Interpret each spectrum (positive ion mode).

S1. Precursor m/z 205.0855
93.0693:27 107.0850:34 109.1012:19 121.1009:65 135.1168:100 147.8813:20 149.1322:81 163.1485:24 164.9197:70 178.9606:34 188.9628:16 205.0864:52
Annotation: Best ion formula, uncertain: C12H13O3+. This spectrum alone may not be enough to confirm it. tR 834 s.

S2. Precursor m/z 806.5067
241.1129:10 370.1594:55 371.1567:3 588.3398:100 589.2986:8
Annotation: C48H69N3NaO6+; most likely C48H69N3O6 as [M+Na]+. No structure assigned. Likely class: Benzene and substituted derivatives. A better scan would help confirm this. Estimated probability 0.75. tR 851 s.
Structure candidates for C48H69N3O6 [M+Na]+, most likely first: Irganox 3114, CC(C)(C)c1cc(Cn2c(=O)n(Cc3cc(C(C)(C)C)c(O)c(C(C)(C)C)c3)c(=O)n(Cc3cc(C(C)(C)C)c(O)c(C(C)(C)C)c3)c2=O)cc(C(C)(C)C)c1O, p=30% | other, p=70%
Assigned peaks: 370.1594 = C28H20N+ | 588.3398 = C33H47N3NaO5+

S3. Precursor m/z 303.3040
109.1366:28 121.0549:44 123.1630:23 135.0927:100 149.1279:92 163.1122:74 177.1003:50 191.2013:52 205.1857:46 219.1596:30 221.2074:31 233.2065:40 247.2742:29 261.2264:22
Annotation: Composition C22H39+; not identified further. A better scan would help confirm this. Some main peaks are unassigned, so the spectrum may be mixed. tR 836 s.

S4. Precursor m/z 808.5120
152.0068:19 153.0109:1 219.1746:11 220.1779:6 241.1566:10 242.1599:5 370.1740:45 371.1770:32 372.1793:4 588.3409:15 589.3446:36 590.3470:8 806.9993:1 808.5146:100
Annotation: Best ion formula, uncertain: C48H69N3NaO6+. The selected precursor is its M+2 isotope peak. Estimated probability 0.62. tR 854 s.

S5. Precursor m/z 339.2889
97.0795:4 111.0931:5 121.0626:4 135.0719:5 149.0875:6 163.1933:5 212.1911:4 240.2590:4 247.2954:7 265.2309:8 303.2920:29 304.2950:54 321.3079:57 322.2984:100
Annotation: Best ion formula, uncertain: C21H39O3+. A better scan would help confirm this. Some main peaks are unassigned, so the spectrum may be mixed. tR 825 s.

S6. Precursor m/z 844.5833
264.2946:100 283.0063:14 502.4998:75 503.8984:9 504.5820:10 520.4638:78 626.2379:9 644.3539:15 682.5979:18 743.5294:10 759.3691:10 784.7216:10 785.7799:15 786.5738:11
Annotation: Best ion formula, uncertain: C49H83NO8P+. A better scan would help confirm this. tR 861 s.

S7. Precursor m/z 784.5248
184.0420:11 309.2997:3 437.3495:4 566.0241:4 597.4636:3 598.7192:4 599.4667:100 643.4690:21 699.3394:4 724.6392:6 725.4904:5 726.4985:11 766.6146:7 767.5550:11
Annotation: C48H70N3O6+; most likely C48H69N3O6 as [M+H]+. No structure assigned. Likely class: Benzene and substituted derivatives. Another ion of the same compound would help confirm this. Estimated probability 0.75. tR 858 s.
Assigned peaks: 599.4667 = C38H63O5+ | 725.4904 = C46H65N2O5+ | 726.4985 = C46H66N2O5+•

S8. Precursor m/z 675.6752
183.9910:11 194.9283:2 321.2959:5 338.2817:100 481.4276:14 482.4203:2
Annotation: Best ion formula, uncertain: C44H87N2O2+. Another ion of the same compound would help confirm this. tR 832 s.

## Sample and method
Organism or sample type: Homo sapiens
MS platform: LTQ Orbitrap Velos
Strain: Huh7 cell line
Time: 48 h post infection
Material: cultured cells (lipid extract)
Method: positive ion mode lipidomics, LC-MS/MS
Treatment: Zika virus infection
Title: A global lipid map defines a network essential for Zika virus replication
